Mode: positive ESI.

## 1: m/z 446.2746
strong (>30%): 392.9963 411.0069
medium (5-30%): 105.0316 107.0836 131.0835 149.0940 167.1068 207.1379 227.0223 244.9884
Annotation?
Composition C22H40NO8+; not identified further. A better scan would help confirm this. Some main peaks are unassigned, so the spectrum may be mixed. Elutes at 581 s.

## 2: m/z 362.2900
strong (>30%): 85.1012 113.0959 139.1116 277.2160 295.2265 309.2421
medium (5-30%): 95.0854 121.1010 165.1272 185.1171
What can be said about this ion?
Tentatively the lipid FA 18:1;O3 methyl ester (C19H36O5, [M+NH4]+). (p = 0.56). Elutes at 582 s.
Annotated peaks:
- 309.2421 C19H33O3+
- 295.2265 C18H31O3+
- 277.2160 C18H29O2+
- 185.1171 C10H17O3+
- 165.1272 C11H17O+
- 139.1116 C9H15O+
- 121.1010 C9H13+
- 113.0959 C7H13O+
- 95.0854 C7H11+
- 85.1012 C6H13+

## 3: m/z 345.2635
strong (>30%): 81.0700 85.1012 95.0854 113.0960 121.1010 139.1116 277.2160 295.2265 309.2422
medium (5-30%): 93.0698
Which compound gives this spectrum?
Tentatively the lipid FA 18:1;O3 methyl ester (C19H36O5, [M+H]+). (p = 0.54). Elutes at 581 s.
Annotated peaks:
- 309.2422 C19H33O3+
- 295.2265 C18H31O3+
- 277.2160 C18H29O2+
- 139.1116 C9H15O+
- 121.1010 C9H13+
- 113.0960 C7H13O+
- 95.0854 C7H11+
- 93.0698 C7H9+
- 85.1012 C6H13+
- 81.0700 C6H9+

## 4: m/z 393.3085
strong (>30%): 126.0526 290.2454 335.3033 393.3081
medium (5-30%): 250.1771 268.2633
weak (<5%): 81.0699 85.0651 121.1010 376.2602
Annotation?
Tentatively Myristamidopropyl betaine, CCCCCCCCCCCCCC(=O)NCCC[N+](C)(C)CC(=O)[O-] or a related isomer (C21H42N2O3, [M+Na]+). Likely class: Carboxylic acids and derivatives. (p = 0.69). Elutes at 579 s.
Structure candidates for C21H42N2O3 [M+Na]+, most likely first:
- Myristamidopropyl betaine, CCCCCCCCCCCCCC(=O)NCCC[N+](C)(C)CC(=O)[O-] (69%)
- none of these (31%)
Annotated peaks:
- 393.3081 C21H42N2NaO3+ (precursor)
- 335.3033 C19H40N2NaO+
- 290.2454 C17H33NNaO+
- 268.2633 C17H34NO+
- 250.1771 C13H25NNaO2+
- 126.0526 C4H9NNaO2+
- 121.1010 C9H13+
- 85.0651 C5H9O+
- 81.0699 C6H9+

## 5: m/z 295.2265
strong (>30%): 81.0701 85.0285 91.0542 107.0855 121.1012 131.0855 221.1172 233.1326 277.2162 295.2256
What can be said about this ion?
Composition C18H31O3+; not identified further. (p = 1.00). Elutes at 582 s.
Annotated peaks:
- 295.2256 C18H31O3+ (precursor)
- 277.2162 C18H29O2+
- 131.0855 C10H11+
- 121.1012 C9H13+
- 107.0855 C8H11+
- 91.0542 C7H7+
- 85.0285 C4H5O2+
- 81.0701 C6H9+

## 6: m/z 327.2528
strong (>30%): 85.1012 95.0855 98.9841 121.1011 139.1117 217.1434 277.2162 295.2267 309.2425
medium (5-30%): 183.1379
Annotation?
C19H35O4+; most likely C19H34O4 as [M+H]+. No structure assigned. (p = 0.89). Elutes at 580 s.
Annotated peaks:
- 309.2425 C19H33O3+
- 295.2267 C18H31O3+
- 277.2162 C18H29O2+
- 217.1434 C11H21O4+
- 183.1379 C11H19O2+
- 139.1117 C9H15O+
- 121.1011 C9H13+
- 95.0855 C7H11+
- 85.1012 C6H13+

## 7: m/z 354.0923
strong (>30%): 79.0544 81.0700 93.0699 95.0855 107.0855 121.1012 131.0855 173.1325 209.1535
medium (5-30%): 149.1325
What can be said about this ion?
Tentative formulas, best first: C17H21ClNO3S+ 0.42. Small ions: 149.1325 C11H17+, 131.0855 C10H11+, 121.1012 C9H13+, 107.0855 C8H11+, 95.0855 C7H11+, 93.0699 C7H9+, 81.0700 C6H9+, 79.0544 C6H7+. Elutes at 582 s.

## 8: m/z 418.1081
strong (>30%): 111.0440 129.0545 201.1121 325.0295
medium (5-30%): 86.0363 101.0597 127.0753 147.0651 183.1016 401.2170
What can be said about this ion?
Small ions: 147.0651 C6H11O4+, 129.0545 C6H9O3+, 127.0753 C7H11O2+, 111.0440 C6H7O2+, 101.0597 C5H9O2+. Elutes at 582 s.

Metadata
Source given for the study: environmental samples
Mass spectrometer: Q Exactive
Study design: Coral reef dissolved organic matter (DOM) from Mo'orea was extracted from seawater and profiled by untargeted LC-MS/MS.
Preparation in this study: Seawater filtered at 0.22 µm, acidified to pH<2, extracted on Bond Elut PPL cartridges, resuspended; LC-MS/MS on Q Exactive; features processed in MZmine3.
Material: seawater DOM (PPL extract)
Setting: coral reef, Mo'orea
Method: Q Exactive LC-MS/MS, PPL extract
Dataset: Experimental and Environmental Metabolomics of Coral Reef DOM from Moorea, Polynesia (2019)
